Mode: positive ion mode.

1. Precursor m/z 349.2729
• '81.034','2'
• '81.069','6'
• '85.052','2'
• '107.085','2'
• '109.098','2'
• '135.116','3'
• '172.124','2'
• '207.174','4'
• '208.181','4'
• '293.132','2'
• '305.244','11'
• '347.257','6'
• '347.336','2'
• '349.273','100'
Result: Best ion formula, uncertain: C22H37O3+. (p = 0.63). tR 10.6 min.
Annotated peaks: 349.273 = precursor; 305.244 = C20H33O2+ (C2H4O lost); 207.174 = C14H23O+ (C8H14O2 lost); 135.116 = C10H15+; 107.085 = C8H11+; 81.069 = C6H9+; 81.034 = C5H5O+
Structure candidates for C22H36O3 [M+H]+, most likely first: 0.20 incensole acetate, CC(=O)OC1CCC(C)=CCCC(C)=CCC2(C(C)C)CCC1(C)O2; 0.11 CC1OCC2(C)C(CCC3(C)C2CCC2CC4(C)CCC23CC4O)O1; 0.07 CC1(O)CCC2(C)C(CCC3C2CCC2(C)C(C(=O)CO)CCC32)C1; 0.62 not listed

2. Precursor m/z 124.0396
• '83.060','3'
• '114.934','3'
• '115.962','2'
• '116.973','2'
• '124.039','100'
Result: Best ion formula, uncertain: C6H6NO2+. tR 10.6 min.

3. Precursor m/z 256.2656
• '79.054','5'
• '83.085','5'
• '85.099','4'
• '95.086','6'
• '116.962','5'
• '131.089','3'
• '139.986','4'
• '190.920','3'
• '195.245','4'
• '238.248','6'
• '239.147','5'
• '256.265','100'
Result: Best ion formula, uncertain: C16H34NO+. This scan alone may not settle the call. tR 10.7 min.

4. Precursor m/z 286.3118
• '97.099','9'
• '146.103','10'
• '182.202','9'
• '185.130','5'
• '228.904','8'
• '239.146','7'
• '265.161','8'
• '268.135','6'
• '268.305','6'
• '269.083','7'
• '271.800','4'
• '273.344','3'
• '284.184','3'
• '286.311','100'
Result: Best ion formula, uncertain: C18H40NO+. This scan alone may not settle the call. tR 10.7 min.

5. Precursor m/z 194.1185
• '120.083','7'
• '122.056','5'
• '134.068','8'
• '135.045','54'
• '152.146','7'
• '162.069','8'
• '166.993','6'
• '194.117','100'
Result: Best ion formula, uncertain: C11H16NO2+. (p = 0.52). tR 10.7 min.
Annotated peaks: 194.117 = precursor; 135.045 = C8H7O2+ (C3H9N lost)

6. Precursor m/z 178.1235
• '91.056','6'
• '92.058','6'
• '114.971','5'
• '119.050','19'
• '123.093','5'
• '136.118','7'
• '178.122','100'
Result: Best ion formula, uncertain: C11H16NO+. tR 10.7 min.

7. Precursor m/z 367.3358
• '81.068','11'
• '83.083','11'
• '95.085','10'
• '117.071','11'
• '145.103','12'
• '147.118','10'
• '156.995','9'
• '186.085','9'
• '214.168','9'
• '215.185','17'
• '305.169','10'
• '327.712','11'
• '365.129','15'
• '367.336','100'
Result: Best ion formula, uncertain: C27H43+. This scan alone may not settle the call. tR 10.7 min.

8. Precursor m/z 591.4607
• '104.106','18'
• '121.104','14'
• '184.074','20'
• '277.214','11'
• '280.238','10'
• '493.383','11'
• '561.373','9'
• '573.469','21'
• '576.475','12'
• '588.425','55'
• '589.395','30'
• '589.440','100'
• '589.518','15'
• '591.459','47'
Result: Best ion formula, uncertain: C36H63O6+. This scan alone may not settle the call. Much of the strong signal is not assigned to this ion. tR 10.9 min.

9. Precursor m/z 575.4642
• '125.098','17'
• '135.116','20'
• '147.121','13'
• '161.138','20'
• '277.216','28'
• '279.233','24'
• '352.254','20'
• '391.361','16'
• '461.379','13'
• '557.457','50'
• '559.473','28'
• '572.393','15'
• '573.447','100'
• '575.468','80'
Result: Best ion formula, uncertain: C36H63O5+. This scan alone may not settle the call. tR 10.9 min.

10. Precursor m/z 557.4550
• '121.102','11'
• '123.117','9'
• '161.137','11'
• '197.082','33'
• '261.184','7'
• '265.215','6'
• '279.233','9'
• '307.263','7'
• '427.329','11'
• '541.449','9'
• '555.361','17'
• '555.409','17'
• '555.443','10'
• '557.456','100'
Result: Best ion formula, uncertain: C36H61O4+. This scan alone may not settle the call. tR 10.9 min.

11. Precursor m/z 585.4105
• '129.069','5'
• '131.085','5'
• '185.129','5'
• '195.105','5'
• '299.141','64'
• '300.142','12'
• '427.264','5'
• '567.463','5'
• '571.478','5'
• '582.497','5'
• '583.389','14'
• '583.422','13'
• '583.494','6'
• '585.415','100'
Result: Best ion formula, uncertain: C36H57O6+. This scan alone may not settle the call. (p = 0.75). tR 11.0 min.
Annotated peaks: 585.415 = precursor; 299.141 = C22H19O+; 131.085 = C10H11+; 129.069 = C10H9+
Structure candidates for C36H56O6 [M+H]+, most likely first: 0.16 Bevirimat, C=C(C)C1CCC2(C(=O)O)CCC3(C)C(CCC4C5(C)CCC(OC(=O)CC(C)(C)C(=O)O)C(C)(C)C5CCC43C)C12; 0.84 not listed

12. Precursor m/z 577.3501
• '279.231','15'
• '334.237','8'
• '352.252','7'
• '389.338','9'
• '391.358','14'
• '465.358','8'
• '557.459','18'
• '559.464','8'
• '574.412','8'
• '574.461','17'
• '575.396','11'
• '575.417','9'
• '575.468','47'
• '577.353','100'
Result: Best ion formula, uncertain: C34H50NaO6+. Another ion of the same compound would help confirm this. tR 11.0 min.

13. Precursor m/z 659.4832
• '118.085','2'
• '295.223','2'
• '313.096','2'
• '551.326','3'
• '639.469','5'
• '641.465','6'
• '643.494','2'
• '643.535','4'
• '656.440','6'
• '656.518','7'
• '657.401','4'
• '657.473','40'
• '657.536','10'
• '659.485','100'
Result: Best ion formula, uncertain: C40H67O7+. This scan alone may not settle the call. tR 11.0 min.

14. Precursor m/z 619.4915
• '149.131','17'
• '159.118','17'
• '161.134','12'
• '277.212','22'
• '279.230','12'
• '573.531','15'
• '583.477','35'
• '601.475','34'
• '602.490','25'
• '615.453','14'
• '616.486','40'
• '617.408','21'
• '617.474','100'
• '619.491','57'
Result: Best ion formula, uncertain: C38H67O6+. tR 11.0 min.

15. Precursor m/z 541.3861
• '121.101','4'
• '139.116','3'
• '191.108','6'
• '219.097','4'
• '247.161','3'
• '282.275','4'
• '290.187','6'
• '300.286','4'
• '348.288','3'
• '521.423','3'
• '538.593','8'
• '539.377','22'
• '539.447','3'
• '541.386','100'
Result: No formula scored well. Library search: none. tR 11.1 min.

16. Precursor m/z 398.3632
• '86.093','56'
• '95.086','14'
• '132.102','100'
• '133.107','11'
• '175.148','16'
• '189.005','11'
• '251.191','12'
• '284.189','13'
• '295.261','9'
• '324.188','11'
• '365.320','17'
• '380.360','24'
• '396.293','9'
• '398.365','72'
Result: Tentatively 4-methyl-2-(octadecanoylamino)pentanoic acid, CCCCCCCCCCCCCCCCCC(=O)NC(CC(C)C)C(=O)O or a related isomer (C24H47NO3, [M+H]+). tR 11.1 min.

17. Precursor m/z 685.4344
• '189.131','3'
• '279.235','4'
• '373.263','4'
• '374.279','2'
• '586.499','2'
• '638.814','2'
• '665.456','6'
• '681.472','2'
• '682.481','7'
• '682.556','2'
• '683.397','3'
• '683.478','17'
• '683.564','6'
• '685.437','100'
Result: Best ion formula, uncertain: C42H63NaO4P+. Another ion of the same compound would help confirm this. tR 11.2 min.

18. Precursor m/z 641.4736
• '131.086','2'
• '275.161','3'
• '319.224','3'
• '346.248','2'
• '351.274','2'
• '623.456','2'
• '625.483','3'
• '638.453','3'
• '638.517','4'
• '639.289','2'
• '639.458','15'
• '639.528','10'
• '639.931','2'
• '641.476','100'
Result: Best ion formula, uncertain: C40H65O6+. This scan alone may not settle the call. tR 11.2 min.

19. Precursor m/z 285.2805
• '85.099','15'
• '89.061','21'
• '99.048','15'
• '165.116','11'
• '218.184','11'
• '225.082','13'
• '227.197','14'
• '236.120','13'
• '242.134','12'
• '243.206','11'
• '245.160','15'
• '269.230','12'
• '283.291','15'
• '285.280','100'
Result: Best ion formula, uncertain: C18H37O2+. This scan alone may not settle the call. tR 11.3 min.

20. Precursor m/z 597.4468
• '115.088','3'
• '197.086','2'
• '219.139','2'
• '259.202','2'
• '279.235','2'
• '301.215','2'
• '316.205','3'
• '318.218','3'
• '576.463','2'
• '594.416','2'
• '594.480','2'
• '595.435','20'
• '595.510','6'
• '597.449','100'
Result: Best ion formula, uncertain: C38H61O5+. This scan alone may not settle the call. tR 11.3 min.

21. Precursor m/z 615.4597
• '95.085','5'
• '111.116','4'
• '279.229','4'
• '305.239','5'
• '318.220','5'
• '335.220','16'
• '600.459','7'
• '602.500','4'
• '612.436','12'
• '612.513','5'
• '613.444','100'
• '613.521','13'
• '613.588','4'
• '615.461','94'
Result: Best ion formula, uncertain: C36H64NaO6+. This scan alone may not settle the call. tR 11.3 min.

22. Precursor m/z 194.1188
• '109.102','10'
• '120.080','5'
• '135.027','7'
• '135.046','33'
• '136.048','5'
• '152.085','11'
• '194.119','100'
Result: Composition C11H16NO2+; not identified further. This scan alone may not settle the call. tR 11.3 min.

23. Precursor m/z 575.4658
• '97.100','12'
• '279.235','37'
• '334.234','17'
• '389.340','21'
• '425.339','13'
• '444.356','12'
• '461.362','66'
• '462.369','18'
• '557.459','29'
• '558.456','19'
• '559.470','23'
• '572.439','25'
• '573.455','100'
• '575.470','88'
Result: Best ion formula, uncertain: C36H63O5+. This scan alone may not settle the call. (p = 0.87). tR 11.4 min.
Annotated peaks: 575.470 = precursor; 557.459 = C36H61O4+ (H2O lost); 461.362 = C29H49O4+ (C7H14O lost); 389.340 = C26H45O2+ (C10H18O3 lost); 279.235 = C18H31O2+; 97.100 = C7H13+

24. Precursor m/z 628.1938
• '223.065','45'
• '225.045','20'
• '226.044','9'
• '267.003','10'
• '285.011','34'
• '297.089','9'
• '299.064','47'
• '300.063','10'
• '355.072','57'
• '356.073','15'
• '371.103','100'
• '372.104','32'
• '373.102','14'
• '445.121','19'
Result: Likely siloxane background ion. (p = 0.95). tR 11.4 min.

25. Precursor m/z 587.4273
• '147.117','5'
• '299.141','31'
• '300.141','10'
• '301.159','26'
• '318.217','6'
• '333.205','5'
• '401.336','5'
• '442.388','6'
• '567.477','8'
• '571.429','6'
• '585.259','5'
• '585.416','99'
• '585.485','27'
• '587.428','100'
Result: Best ion formula, uncertain: C36H59O6+. This scan alone may not settle the call. tR 11.4 min.

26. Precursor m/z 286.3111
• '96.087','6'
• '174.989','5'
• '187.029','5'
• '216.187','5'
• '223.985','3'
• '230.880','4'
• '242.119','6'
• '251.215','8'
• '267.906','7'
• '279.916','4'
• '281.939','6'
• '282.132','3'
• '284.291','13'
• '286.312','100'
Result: Best ion formula, uncertain: C18H40NO+. This scan alone may not settle the call. tR 11.4 min.

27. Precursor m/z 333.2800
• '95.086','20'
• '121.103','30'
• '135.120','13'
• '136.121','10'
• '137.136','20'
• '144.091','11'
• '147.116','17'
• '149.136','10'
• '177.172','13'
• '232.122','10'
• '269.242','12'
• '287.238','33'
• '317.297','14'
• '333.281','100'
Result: Best ion formula, uncertain: C22H37O2+. tR 11.5 min.

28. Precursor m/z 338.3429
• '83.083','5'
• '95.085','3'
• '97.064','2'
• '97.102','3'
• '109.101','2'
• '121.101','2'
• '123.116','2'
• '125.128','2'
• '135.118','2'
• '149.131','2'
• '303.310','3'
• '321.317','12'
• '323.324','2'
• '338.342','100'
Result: Probably FA 22:1 amide, C22H43NO, as [M+H]+. (p = 0.75). tR 11.5 min.
Annotated peaks: 338.342 = precursor; 321.317 = C22H41O+ (NH3 lost); 135.118 = C10H15+; 123.116 = C9H15+; 121.101 = C9H13+; 109.101 = C8H13+; 97.102 = C7H13+; 97.064 = C6H9O+; 95.085 = C7H11+

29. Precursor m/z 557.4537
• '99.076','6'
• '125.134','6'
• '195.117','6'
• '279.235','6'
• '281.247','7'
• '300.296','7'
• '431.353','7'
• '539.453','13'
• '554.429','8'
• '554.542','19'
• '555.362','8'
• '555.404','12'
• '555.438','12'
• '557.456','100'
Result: Best ion formula, uncertain: C36H61O4+. This scan alone may not settle the call. tR 11.5 min.

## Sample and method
Sample origin: Mus musculus
Instrument: maXis
Health: NASH, obesity, CD8KO
Material: feces
Method: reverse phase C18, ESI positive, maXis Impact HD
Genotype: Cd8a knockout
Strain: C57Bl/6
Treatment: high-fat diet
Antibiotics: none
Time: 6 months
Extract: ethanol-water (9:1)
Project: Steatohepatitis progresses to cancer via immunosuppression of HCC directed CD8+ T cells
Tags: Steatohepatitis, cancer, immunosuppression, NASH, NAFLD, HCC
